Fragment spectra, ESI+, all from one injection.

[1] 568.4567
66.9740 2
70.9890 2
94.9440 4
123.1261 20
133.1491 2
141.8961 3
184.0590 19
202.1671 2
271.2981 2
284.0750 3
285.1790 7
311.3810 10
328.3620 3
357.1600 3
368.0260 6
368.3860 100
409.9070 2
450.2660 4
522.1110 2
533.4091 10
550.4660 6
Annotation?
Tentative composition C33H62NO6+. RT 25.5 min.

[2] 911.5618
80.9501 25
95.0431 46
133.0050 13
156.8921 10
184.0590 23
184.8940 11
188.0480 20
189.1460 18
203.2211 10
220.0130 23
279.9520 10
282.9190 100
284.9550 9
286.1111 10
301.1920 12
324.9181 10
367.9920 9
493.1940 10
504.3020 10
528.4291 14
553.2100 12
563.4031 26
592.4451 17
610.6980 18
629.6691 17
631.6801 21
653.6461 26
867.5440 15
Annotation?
Composition C47H85NaO13P+; not identified further. This ion alone may not settle the call. Much of the strong signal is not assigned to this ion. RT 25.4 min.

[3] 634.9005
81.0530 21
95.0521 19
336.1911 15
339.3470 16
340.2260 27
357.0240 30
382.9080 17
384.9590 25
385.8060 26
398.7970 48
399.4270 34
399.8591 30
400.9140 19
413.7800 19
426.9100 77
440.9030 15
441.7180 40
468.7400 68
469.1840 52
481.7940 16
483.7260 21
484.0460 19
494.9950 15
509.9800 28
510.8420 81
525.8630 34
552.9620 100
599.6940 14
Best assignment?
Likely inorganic or metal-containing ion. Confidence 0.65. RT 25.5 min.

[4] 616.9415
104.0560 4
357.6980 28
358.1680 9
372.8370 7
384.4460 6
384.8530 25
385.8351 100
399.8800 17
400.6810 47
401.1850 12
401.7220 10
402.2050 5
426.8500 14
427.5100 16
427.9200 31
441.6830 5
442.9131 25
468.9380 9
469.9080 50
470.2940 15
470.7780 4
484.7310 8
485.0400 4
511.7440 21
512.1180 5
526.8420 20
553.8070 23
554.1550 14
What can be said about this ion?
Likely inorganic or metal-containing ion. Confidence 0.65. RT 25.4 min.

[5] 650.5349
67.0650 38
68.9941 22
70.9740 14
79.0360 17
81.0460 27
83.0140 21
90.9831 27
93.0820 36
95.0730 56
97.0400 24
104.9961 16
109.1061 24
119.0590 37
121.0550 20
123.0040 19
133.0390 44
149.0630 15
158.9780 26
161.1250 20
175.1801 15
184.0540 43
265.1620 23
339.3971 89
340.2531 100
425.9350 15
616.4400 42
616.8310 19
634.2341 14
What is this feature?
Tentative composition C39H72NO6+. This ion alone may not settle the call. Much of the strong signal is not assigned to this ion. RT 25.4 min.

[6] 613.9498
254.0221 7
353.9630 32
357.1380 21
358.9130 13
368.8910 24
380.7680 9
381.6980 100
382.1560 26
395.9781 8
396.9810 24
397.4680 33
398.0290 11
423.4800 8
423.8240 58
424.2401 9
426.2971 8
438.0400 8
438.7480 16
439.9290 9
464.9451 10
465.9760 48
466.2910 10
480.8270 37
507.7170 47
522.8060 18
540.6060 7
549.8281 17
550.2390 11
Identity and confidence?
Likely inorganic or metal-containing ion. Confidence 0.65. RT 25.4 min.

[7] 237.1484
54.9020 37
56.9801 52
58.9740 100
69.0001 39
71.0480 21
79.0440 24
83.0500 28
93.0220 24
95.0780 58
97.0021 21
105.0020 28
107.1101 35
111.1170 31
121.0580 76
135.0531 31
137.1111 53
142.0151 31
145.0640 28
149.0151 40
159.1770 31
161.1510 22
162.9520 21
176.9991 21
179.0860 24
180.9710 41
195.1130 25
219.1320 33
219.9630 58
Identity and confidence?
Tentative composition C14H21O3+. Much of the strong signal is not assigned to this ion. RT 25.4 min.

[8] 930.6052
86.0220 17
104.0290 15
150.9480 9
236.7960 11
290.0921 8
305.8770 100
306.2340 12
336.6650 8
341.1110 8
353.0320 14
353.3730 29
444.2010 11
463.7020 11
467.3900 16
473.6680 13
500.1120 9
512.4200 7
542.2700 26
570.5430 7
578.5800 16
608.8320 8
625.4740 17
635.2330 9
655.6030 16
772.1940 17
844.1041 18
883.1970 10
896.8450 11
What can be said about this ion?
Tentative composition C49H89NO13P+. This ion alone may not settle the call. Much of the strong signal is not assigned to this ion. RT 25.4 min.

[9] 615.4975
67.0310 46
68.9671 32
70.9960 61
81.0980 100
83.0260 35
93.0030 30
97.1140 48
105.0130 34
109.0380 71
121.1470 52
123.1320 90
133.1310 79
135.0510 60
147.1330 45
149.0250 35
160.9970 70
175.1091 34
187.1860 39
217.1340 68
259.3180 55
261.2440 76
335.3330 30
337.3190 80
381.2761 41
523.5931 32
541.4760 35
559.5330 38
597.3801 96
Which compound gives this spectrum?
Tentative composition C39H67O5+. This ion alone may not settle the call. Much of the strong signal is not assigned to this ion. RT 25.4 min.

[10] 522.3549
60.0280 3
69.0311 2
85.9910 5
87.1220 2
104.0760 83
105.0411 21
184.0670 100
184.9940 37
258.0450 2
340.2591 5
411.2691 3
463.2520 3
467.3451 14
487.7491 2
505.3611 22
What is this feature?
Tentative composition C26H53NO7P+. RT 25.4 min.

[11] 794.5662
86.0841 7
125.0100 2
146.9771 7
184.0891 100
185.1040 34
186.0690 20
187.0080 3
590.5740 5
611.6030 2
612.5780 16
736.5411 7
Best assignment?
Tentative composition C45H81NO8P+. A better scan would help confirm this. Confidence 0.71. RT 25.5 min.

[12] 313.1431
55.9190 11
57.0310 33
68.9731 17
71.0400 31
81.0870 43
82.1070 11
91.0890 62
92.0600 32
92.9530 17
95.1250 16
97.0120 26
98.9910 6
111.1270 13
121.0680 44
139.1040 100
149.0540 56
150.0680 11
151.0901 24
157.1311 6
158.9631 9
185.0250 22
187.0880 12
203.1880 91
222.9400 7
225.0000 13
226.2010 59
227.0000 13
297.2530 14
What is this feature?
Precursor loses C6H10O5 to 151.0901. RT 25.4 min.

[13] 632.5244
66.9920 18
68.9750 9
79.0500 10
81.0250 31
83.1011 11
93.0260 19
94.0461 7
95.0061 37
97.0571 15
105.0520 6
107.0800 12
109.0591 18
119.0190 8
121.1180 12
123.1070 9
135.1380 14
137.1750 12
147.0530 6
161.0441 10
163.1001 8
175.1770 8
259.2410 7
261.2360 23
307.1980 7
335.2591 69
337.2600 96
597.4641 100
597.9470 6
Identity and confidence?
Tentative composition C39H70NO5+. RT 25.4 min.

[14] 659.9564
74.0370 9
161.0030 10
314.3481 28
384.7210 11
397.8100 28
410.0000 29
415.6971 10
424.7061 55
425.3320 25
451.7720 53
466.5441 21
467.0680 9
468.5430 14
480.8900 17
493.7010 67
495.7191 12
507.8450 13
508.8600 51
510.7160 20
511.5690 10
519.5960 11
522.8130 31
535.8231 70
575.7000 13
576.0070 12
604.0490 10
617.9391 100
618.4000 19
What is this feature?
Likely inorganic or metal-containing ion. Confidence 0.65. RT 25.4 min.

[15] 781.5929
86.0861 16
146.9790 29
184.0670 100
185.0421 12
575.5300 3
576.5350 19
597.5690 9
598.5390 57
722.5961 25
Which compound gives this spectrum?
Tentative composition C45H83NO7P+. The selected precursor is its M+1 isotope peak. RT 25.4 min.

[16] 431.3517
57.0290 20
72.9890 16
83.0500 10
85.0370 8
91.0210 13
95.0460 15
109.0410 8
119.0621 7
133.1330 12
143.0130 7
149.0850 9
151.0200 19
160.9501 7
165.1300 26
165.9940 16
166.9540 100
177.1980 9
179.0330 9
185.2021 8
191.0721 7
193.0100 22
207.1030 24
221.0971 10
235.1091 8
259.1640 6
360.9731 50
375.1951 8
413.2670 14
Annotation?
Unknown. RT 25.5 min.

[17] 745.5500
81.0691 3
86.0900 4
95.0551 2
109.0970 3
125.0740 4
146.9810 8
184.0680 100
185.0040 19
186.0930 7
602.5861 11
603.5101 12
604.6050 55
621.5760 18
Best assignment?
Tentative composition C40H78N2O8P+. RT 25.4 min.

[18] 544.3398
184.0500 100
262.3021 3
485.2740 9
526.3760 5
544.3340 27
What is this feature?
Tentative composition C26H52NNaO7P+. This ion alone may not settle the call. Confidence 0.62. RT 25.4 min.

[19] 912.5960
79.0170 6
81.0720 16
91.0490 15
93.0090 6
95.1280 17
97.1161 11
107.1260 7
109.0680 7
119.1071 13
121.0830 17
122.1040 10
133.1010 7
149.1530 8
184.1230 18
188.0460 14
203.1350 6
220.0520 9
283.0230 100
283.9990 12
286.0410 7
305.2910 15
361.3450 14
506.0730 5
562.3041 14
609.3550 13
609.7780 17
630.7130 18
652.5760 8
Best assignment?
No annotation. RT 25.5 min.

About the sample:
Sample origin: Homo sapiens
Mass spectrometer: Orbitrap Eclipse
Preparation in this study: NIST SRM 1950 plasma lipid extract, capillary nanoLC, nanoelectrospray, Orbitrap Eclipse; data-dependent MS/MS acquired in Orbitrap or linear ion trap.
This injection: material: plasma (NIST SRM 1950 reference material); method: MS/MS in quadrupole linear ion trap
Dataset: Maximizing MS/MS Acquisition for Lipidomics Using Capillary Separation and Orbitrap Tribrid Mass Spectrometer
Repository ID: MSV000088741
